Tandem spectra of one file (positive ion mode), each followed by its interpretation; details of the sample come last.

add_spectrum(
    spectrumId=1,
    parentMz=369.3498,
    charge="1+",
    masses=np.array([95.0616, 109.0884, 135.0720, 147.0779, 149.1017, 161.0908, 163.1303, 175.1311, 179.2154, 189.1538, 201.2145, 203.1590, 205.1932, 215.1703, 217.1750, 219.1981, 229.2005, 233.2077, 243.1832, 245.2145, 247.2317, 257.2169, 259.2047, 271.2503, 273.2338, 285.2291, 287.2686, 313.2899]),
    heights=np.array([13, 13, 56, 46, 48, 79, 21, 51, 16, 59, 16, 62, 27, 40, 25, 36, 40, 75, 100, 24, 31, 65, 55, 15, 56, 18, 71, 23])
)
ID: Ion formula C27H45+; adduct and structure open. This scan alone may not settle the call. Much of the strong signal is not assigned to this ion. Eluted at 1748 s.

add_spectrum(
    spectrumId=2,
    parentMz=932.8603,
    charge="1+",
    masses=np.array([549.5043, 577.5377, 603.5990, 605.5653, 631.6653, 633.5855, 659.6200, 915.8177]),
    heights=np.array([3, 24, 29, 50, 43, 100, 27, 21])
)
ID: Ion formula C59H114NO6+; adduct and structure open. Eluted at 1751 s.

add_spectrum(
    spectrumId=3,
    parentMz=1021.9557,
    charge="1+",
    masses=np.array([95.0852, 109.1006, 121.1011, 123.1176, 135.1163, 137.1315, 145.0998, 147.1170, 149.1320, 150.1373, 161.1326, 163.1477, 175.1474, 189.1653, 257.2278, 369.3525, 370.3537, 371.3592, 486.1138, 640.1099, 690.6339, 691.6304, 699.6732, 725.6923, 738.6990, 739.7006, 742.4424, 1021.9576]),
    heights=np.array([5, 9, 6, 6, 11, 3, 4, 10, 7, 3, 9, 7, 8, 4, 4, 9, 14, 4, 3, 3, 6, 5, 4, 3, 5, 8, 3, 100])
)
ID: Tentative composition C72H123O2+. The selected precursor is its M+2 isotope peak. Eluted at 1750 s.

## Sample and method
Species: Homo sapiens
Acquired on: LTQ Velos ETD
Study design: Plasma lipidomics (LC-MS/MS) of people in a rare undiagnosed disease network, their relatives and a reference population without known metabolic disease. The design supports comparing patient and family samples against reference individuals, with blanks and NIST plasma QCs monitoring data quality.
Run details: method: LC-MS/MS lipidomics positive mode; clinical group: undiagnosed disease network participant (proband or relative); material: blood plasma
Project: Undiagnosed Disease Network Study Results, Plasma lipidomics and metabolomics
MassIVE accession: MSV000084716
